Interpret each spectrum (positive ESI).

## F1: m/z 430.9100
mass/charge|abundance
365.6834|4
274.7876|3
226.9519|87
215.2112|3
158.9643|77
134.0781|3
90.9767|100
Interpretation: Likely inorganic or metal-containing ion. (p = 0.80). RT 410 s.

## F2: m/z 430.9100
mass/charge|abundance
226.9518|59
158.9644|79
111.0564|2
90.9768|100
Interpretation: Likely inorganic or metal-containing ion. (p = 0.80). RT 420 s.

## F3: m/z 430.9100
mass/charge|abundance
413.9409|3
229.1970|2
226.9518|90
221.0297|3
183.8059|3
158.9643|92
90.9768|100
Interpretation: Likely inorganic or metal-containing ion. (p = 0.80). RT 432 s.

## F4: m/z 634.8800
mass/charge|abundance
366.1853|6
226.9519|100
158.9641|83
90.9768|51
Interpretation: Likely inorganic or metal-containing ion. (p = 0.80). RT 430 s.

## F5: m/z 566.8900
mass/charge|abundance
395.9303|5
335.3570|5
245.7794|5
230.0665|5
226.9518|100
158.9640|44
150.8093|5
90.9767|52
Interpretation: Likely inorganic or metal-containing ion. (p = 0.80). RT 418 s.

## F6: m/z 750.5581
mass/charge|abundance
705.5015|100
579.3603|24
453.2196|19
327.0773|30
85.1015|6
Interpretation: Neutral losses: C2H7N to 705.5015. Fragments with one fitting formula: 85.1015 C6H13+. Formula: undetermined. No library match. RT 427 s.

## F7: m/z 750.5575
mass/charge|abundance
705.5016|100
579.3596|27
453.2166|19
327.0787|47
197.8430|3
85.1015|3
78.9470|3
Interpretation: Neutral losses: C2H7N to 705.5016. Candidate ion formulas, none certain: C49H72N3O3+ (score 0.09, explains 89%). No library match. RT 415 s.

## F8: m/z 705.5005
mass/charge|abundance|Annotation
705.5016|100|C45H70O4P+ (precursor)
579.3599|55|C36H52O4P+
453.2197|54|C27H34O4P+
413.9168|2|
327.0781|87|C18H16O4P+
161.0514|2|
85.1015|17|C6H13+
Interpretation: Ion formula probably C45H70O4P+. Likely class: Organic phosphoric acids and derivatives. (p = 0.67). RT 429 s.
Chance of each structure for C45H69O4P [M+H]+: tris(2-nonylphenyl) phosphate, CCCCCCCCCc1ccccc1OP(=O)(Oc1ccccc1CCCCCCCCC)Oc1ccccc1CCCCCCCCC, p=0.09; tris[2-(7-methyloctyl)phenyl] phosphate, CC(C)CCCCCCc1ccccc1OP(=O)(Oc1ccccc1CCCCCCC(C)C)Oc1ccccc1CCCCCCC(C)C, p=0.07; tris(4-nonylphenyl) phosphate, CCCCCCCCCc1ccc(OP(=O)(Oc2ccc(CCCCCCCCC)cc2)Oc2ccc(CCCCCCCCC)cc2)cc1, p=0.07; CCCCCCC(C)(C)c1ccc(OP(=O)(Oc2ccc(C(C)(C)CCCCCC)cc2)Oc2ccc(C(C)(C)CCCCCC)cc2)cc1 (in silico), p=0.04; none of these, p=0.73

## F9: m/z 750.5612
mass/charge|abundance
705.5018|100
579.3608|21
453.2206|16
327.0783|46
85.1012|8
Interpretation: Neutral losses: C2H7N to 705.5018. Fragments with one fitting formula: 85.1012 C6H13+. Formula: undetermined. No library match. RT 433 s.

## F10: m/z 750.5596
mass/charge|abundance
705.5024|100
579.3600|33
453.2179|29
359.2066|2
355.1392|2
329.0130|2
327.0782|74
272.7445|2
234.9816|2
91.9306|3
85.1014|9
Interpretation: Neutral losses: C2H7N to 705.5024. Fragments with one fitting formula: 85.1014 C6H13+. Candidate ion formulas, none certain: C40H82NO7P2+ (score 0.12, explains 93%). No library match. RT 422 s.

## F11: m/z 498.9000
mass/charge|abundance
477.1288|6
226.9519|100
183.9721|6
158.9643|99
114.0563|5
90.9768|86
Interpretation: Likely salt cluster ion: C7H3O10F6Na6+. (p = 0.96). RT 429 s.

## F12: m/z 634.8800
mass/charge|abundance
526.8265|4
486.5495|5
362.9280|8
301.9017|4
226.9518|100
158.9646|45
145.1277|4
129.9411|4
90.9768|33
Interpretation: Likely inorganic or metal-containing ion. (p = 0.80). RT 419 s.

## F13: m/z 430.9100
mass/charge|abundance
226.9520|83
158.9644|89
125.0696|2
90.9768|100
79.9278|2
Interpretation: Likely inorganic or metal-containing ion. (p = 0.80). RT 426 s.

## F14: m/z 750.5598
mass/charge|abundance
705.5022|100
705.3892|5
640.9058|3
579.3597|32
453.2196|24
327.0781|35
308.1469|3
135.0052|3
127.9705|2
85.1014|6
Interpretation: Neutral losses: C2H7N to 705.5022. Fragments with one fitting formula: 85.1014 C6H13+. Formula: undetermined. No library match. RT 417 s.

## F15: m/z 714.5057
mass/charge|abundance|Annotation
714.5110|26|C37H74NNaO8P+ (precursor)
671.4612|12|C35H69NaO8P+ loss of C2H5N
573.4875|43|C35H66NaO4+
551.5011|33|C33H68NaO4+
478.3065|7|
184.8405|6|
164.0088|95|C2H8NNaO4P+
120.9662|100|
109.1016|10|C8H13+
104.0622|5|
95.0857|9|C7H11+
87.9620|7|
81.0701|13|C6H9+
Interpretation: Composition C37H74NNaO8P+; not identified further. Likely class: Glycerophospholipids. (p = 0.98). RT 421 s.

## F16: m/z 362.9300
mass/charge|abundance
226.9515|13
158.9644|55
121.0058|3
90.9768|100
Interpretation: Likely salt cluster ion: C2H9O10SNa6+. (p = 0.97). RT 425 s.

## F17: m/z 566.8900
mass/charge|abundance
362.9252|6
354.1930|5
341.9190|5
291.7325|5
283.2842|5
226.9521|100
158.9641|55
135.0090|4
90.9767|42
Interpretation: Likely inorganic or metal-containing ion. (p = 0.80). RT 424 s.

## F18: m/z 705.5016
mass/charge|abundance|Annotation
705.5001|77|C45H70O4P+ (precursor)
579.3613|46|C36H52O4P+
453.2184|52|C27H34O4P+
422.8778|6|
364.4409|7|
327.0783|100|C18H16O4P+
85.1015|10|C6H13+
Interpretation: Ion formula probably C45H70O4P+. Likely class: Organic phosphoric acids and derivatives. (p = 0.67). RT 412 s.
Chance of each structure for C45H69O4P [M+H]+: tris(2-nonylphenyl) phosphate, CCCCCCCCCc1ccccc1OP(=O)(Oc1ccccc1CCCCCCCCC)Oc1ccccc1CCCCCCCCC, p=0.09; tris[2-(7-methyloctyl)phenyl] phosphate, CC(C)CCCCCCc1ccccc1OP(=O)(Oc1ccccc1CCCCCCC(C)C)Oc1ccccc1CCCCCCC(C)C, p=0.07; tris(4-nonylphenyl) phosphate, CCCCCCCCCc1ccc(OP(=O)(Oc2ccc(CCCCCCCCC)cc2)Oc2ccc(CCCCCCCCC)cc2)cc1, p=0.07; CCCCCCC(C)(C)c1ccc(OP(=O)(Oc2ccc(C(C)(C)CCCCCC)cc2)Oc2ccc(C(C)(C)CCCCCC)cc2)cc1 (in silico), p=0.04; none of these, p=0.73

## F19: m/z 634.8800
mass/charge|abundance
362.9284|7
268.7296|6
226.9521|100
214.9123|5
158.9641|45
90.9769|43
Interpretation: Likely inorganic or metal-containing ion. (p = 0.80). RT 408 s.

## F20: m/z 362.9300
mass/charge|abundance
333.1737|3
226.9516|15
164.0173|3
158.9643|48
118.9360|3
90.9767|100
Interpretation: Likely salt cluster ion: C2H9O10SNa6+. (p = 0.97). RT 408 s.

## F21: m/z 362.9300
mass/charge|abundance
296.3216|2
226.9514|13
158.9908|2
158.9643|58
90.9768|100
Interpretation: Likely salt cluster ion: C2H9O10SNa6+. (p = 0.97). RT 420 s.

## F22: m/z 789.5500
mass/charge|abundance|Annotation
789.5492|100|C44H78NaO10+ (precursor)
729.5251|9|C42H74NaO8+ loss of C2H4O2
677.4244|6|C36H62NaO10+
617.4025|6|C34H58NaO8+
505.2805|4|C26H42NaO8+
297.0966|9|C14H17O7+
279.0861|11|C14H15O6+
235.0972|10|C13H15O4+
233.0814|4|C13H13O4+
217.0870|5|C13H13O3+
207.1016|11|C12H15O3+
205.0867|3|C12H13O3+
189.0910|6|C12H13O2+
161.0962|2|C11H13O+
Interpretation: Ion formula probably C44H78NaO10+. (p = 0.60). RT 430 s.

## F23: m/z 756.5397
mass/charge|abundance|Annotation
756.5411|100|C43H75NNaO8+ (precursor)
696.5168|11|C41H71NNaO6+ loss of C2H4O2
644.4156|11|C35H59NNaO8+
349.2410|6|C24H31NO+•
133.8544|5|
Interpretation: Ion formula probably C43H75NNaO8+. (p = 0.58). RT 408 s.
Chance of each structure for C43H75NO8 [M+Na]+: CC(CC(C)C1CCC2(C)C1CCC1(C)C2C=CC2C3(C)CCC(C)C(C)(C)C3CCC21C)C(O)C(O)C(O)COC1C(N)C(O)C(O)C1(O)CO, p=0.28; none of these, p=0.72

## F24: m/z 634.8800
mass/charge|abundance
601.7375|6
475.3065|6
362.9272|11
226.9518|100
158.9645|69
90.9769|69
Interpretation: Likely inorganic or metal-containing ion. (p = 0.80). RT 414 s.

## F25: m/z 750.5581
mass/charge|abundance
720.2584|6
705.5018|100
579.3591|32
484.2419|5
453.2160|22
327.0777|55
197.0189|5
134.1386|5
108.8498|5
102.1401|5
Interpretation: Neutral losses: C2H7N to 705.5018. Candidate ion formulas, none certain: C49H72N3O3+ (score 0.12, explains 67%). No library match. RT 409 s.

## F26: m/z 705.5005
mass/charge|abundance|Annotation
705.5011|94|C45H70O4P+ (precursor)
579.3589|51|C36H52O4P+
453.2184|38|C27H34O4P+
327.3421|3|
327.0782|100|C18H16O4P+
214.9805|3|
90.9773|3|
85.1013|19|C6H13+
Interpretation: Ion formula probably C45H70O4P+. Likely class: Organic phosphoric acids and derivatives. (p = 0.67). RT 423 s.
Chance of each structure for C45H69O4P [M+H]+: tris(2-nonylphenyl) phosphate, CCCCCCCCCc1ccccc1OP(=O)(Oc1ccccc1CCCCCCCCC)Oc1ccccc1CCCCCCCCC, p=0.09; tris[2-(7-methyloctyl)phenyl] phosphate, CC(C)CCCCCCc1ccccc1OP(=O)(Oc1ccccc1CCCCCCC(C)C)Oc1ccccc1CCCCCCC(C)C, p=0.07; tris(4-nonylphenyl) phosphate, CCCCCCCCCc1ccc(OP(=O)(Oc2ccc(CCCCCCCCC)cc2)Oc2ccc(CCCCCCCCC)cc2)cc1, p=0.07; CCCCCCC(C)(C)c1ccc(OP(=O)(Oc2ccc(C(C)(C)CCCCCC)cc2)Oc2ccc(C(C)(C)CCCCCC)cc2)cc1 (in silico), p=0.04; none of these, p=0.73

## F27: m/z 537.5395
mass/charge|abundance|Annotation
537.5400|5|C34H69N2O2+ (precursor)
299.3055|22|C18H39N2O+
282.2791|100|C18H36NO+
281.2952|29|C18H37N2+
254.2470|2|
Interpretation: [M+H]+ of C34H68N2O2; probably N-[2-(hexadecanoylamino)ethyl]hexadecanamide, CCCCCCCCCCCCCCCC(=O)NCCNC(=O)CCCCCCCCCCCCCCC or a near isomer. Likely class: Fatty Acyls. (p = 0.73). RT 420 s.
Chance of each structure for C34H68N2O2 [M+H]+: N-[2-(hexadecanoylamino)ethyl]hexadecanamide, CCCCCCCCCCCCCCCC(=O)NCCNC(=O)CCCCCCCCCCCCCCC, p=0.73; 2-hexyl-N-[2-(2-hexyldecanoylamino)ethyl]decanamide, CCCCCCCCC(CCCCCC)C(=O)NCCNC(=O)C(CCCCCC)CCCCCCCC, p=0.04; none of these, p=0.23

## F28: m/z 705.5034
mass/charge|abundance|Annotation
705.5022|98|C45H70O4P+ (precursor)
579.3618|54|C36H52O4P+
453.2194|54|C27H34O4P+
327.0782|100|C18H16O4P+
202.9361|3|
131.9273|3|
108.8535|2|
85.1012|18|C6H13+
Interpretation: Ion formula probably C45H70O4P+. Likely class: Organic phosphoric acids and derivatives. (p = 0.67). RT 433 s.
Chance of each structure for C45H69O4P [M+H]+: tris(2-nonylphenyl) phosphate, CCCCCCCCCc1ccccc1OP(=O)(Oc1ccccc1CCCCCCCCC)Oc1ccccc1CCCCCCCCC, p=0.09; tris[2-(7-methyloctyl)phenyl] phosphate, CC(C)CCCCCCc1ccccc1OP(=O)(Oc1ccccc1CCCCCCC(C)C)Oc1ccccc1CCCCCCC(C)C, p=0.07; tris(4-nonylphenyl) phosphate, CCCCCCCCCc1ccc(OP(=O)(Oc2ccc(CCCCCCCCC)cc2)Oc2ccc(CCCCCCCCC)cc2)cc1, p=0.07; CCCCCCC(C)(C)c1ccc(OP(=O)(Oc2ccc(C(C)(C)CCCCCC)cc2)Oc2ccc(C(C)(C)CCCCCC)cc2)cc1 (in silico), p=0.04; none of these, p=0.73

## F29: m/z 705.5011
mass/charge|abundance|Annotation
705.5015|100|C45H70O4P+ (precursor)
579.3605|47|C36H52O4P+
453.2199|35|C27H34O4P+
382.8158|2|
350.7077|2|
332.2957|2|
327.0784|73|C18H16O4P+
316.0171|2|
226.1239|2|
184.1898|1|
88.9660|2|
85.1012|12|C6H13+
Interpretation: Ion formula probably C45H70O4P+. (p = 0.67). RT 434 s.
Chance of each structure for C45H69O4P [M+H]+: tris(2-nonylphenyl) phosphate, CCCCCCCCCc1ccccc1OP(=O)(Oc1ccccc1CCCCCCCCC)Oc1ccccc1CCCCCCCCC, p=0.09; tris[2-(7-methyloctyl)phenyl] phosphate, CC(C)CCCCCCc1ccccc1OP(=O)(Oc1ccccc1CCCCCCC(C)C)Oc1ccccc1CCCCCCC(C)C, p=0.07; tris(4-nonylphenyl) phosphate, CCCCCCCCCc1ccc(OP(=O)(Oc2ccc(CCCCCCCCC)cc2)Oc2ccc(CCCCCCCCC)cc2)cc1, p=0.07; CCCCCCC(C)(C)c1ccc(OP(=O)(Oc2ccc(C(C)(C)CCCCCC)cc2)Oc2ccc(C(C)(C)CCCCCC)cc2)cc1 (in silico), p=0.04; none of these, p=0.73

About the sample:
Species: Bacillus subtilis
Instrument: Q Exactive
Sample metadata: medium: LB
Project: Bacilus subtilis fungus interaction II
Keywords: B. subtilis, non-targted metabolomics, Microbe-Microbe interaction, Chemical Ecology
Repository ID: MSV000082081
